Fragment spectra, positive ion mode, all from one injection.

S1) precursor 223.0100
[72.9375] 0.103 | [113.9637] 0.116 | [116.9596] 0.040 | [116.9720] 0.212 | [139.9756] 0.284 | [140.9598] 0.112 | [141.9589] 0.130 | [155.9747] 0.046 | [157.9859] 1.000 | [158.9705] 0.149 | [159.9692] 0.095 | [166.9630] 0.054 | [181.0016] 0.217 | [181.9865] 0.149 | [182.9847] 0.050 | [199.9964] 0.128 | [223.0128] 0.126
Reads as inorganic or metal-containing ion. RT 11.4 min.

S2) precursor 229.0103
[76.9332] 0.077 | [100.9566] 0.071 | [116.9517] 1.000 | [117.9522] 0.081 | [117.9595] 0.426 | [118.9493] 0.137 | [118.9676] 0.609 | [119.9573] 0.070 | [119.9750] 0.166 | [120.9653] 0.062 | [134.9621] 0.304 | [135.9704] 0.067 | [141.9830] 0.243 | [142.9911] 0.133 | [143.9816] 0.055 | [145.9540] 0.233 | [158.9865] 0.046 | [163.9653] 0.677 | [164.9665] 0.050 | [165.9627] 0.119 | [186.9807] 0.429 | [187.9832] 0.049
Reads as inorganic or metal-containing ion. RT 11.5 min.

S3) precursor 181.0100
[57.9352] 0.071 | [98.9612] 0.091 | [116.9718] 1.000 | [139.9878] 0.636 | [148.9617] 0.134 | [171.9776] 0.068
Reads as inorganic or metal-containing ion. RT 11.7 min.

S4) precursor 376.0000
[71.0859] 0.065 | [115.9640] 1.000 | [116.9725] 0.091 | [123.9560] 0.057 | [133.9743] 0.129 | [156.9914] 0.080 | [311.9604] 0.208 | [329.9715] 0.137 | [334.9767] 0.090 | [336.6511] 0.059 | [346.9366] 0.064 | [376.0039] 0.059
Reads as inorganic or metal-containing ion. RT 11.7 min.

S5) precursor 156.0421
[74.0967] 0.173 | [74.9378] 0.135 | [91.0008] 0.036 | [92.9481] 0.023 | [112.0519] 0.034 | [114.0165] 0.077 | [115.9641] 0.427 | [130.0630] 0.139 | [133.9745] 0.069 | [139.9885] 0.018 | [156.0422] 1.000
Reads as inorganic or metal-containing ion. This scan alone may not settle the call. RT 11.6 min.

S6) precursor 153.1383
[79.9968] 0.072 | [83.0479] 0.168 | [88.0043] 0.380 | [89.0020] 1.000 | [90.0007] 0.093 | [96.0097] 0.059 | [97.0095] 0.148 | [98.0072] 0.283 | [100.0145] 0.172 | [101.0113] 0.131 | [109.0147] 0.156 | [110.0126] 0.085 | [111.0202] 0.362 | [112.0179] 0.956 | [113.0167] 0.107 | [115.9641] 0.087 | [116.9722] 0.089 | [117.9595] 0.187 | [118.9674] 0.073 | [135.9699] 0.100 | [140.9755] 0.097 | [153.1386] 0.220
Tentative composition C9H17N2+. This ion alone may not settle the call. Much of the strong signal is not assigned to this ion. RT 11.4 min.

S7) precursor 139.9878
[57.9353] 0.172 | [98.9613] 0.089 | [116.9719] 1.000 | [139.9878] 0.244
Reads as inorganic or metal-containing ion. RT 11.4 min.

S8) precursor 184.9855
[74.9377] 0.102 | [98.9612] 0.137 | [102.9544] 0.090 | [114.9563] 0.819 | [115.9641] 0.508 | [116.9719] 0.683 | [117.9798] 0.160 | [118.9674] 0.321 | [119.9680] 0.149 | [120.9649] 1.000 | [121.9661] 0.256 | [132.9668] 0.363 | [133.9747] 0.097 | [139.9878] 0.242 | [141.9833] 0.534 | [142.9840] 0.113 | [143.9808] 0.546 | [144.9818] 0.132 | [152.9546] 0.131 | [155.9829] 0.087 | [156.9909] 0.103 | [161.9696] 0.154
Reads as inorganic or metal-containing ion. RT 11.7 min.

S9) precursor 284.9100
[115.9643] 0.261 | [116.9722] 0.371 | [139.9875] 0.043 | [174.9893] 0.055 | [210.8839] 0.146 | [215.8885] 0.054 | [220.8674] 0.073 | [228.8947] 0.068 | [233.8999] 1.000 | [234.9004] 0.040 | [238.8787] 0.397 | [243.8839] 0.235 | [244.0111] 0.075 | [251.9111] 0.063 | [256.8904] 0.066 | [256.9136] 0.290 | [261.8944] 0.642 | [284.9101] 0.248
Reads as inorganic or metal-containing ion. RT 11.5 min.

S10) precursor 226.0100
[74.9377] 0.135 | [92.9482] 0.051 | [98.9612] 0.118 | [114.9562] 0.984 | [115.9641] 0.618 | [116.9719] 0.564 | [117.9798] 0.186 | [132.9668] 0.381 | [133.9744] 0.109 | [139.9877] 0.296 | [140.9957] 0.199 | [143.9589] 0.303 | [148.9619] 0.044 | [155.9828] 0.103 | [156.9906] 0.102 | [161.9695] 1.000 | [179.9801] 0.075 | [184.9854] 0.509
Reads as inorganic or metal-containing ion. RT 11.4 min.

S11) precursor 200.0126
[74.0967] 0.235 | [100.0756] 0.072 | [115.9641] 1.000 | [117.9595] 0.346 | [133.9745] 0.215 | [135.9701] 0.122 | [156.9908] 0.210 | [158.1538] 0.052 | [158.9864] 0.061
Reads as inorganic or metal-containing ion. RT 11.5 min.

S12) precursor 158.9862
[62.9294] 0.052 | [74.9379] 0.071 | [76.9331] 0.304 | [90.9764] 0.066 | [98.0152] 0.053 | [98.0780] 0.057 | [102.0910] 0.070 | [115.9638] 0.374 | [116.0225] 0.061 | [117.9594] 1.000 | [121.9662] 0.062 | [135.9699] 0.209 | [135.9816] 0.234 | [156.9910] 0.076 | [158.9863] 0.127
Reads as inorganic or metal-containing ion. RT 11.4 min.

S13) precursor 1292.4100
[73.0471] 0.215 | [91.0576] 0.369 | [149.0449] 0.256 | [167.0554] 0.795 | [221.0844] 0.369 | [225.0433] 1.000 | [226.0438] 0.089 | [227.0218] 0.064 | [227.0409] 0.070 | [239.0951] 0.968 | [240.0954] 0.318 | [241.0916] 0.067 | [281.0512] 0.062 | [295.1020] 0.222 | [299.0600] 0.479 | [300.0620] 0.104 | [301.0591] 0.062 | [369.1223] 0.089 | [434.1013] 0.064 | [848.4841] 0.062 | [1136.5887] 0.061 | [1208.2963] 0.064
Reads as siloxane background ion. RT 11.3 min.

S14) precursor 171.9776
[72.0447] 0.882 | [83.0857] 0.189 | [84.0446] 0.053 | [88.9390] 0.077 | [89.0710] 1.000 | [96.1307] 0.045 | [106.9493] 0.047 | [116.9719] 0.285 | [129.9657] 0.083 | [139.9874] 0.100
Unassigned. RT 11.5 min.

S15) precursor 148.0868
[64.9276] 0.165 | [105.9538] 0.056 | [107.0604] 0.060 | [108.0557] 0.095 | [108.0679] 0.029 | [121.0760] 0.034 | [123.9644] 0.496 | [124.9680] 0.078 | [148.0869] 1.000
C8H10N3+; most likely C8H9N3 as [M+H]+. No structure assigned. RT 11.7 min.

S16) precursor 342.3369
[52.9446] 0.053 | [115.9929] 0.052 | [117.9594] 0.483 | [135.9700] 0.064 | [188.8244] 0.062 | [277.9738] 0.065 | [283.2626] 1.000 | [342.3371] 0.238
Mass differences fit C3H9N to 283.2626. Tentative composition C21H44NO2+. RT 11.4 min.

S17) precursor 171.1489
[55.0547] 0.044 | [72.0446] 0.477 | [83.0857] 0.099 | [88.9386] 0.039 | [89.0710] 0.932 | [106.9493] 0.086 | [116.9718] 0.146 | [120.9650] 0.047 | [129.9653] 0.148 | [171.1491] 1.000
Tentatively 3-Cyclohexyl-1,1-dimethylurea, CN(C)C(=O)NC1CCCCC1 (C9H18N2O, [M+H]+). RT 11.5 min.
Ranked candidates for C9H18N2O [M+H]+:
  0.52 3-Cyclohexyl-1,1-dimethylurea, CN(C)C(=O)NC1CCCCC1
  0.48 none of these

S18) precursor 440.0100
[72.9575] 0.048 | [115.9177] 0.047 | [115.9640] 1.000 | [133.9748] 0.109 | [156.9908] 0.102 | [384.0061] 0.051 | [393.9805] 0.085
Reads as inorganic or metal-containing ion. RT 11.5 min.

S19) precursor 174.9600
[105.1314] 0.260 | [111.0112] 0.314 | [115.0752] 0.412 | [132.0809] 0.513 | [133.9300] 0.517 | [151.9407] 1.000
Reads as inorganic or metal-containing ion. This scan alone may not settle the call. RT 11.4 min.

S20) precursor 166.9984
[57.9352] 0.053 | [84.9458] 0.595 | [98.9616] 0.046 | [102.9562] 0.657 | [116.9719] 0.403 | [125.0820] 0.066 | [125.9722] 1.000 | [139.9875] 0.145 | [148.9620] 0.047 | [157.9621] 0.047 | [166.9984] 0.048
Reads as inorganic or metal-containing ion. RT 11.3 min.

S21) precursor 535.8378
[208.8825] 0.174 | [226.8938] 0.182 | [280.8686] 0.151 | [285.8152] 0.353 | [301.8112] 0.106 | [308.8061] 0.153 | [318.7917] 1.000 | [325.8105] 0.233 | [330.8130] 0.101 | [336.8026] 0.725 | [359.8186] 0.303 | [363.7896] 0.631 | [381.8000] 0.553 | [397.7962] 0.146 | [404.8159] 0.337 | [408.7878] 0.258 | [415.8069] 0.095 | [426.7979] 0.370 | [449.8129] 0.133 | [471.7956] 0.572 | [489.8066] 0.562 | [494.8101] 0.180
Reads as inorganic or metal-containing ion. RT 11.7 min.

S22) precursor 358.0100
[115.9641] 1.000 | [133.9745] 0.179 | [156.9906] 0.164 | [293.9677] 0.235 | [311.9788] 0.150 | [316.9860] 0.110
Reads as inorganic or metal-containing ion. RT 11.4 min.

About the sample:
Source: Mus musculus
Mass spectrometer: Q Exactive
Sample: method: C18 reverse phase, positive mode, Q Exactive; treatment: sleep deprivation; strain: C57BL/6N; extract: methanol-water (4:1); material: serum
Project: ONR Primary - plasma
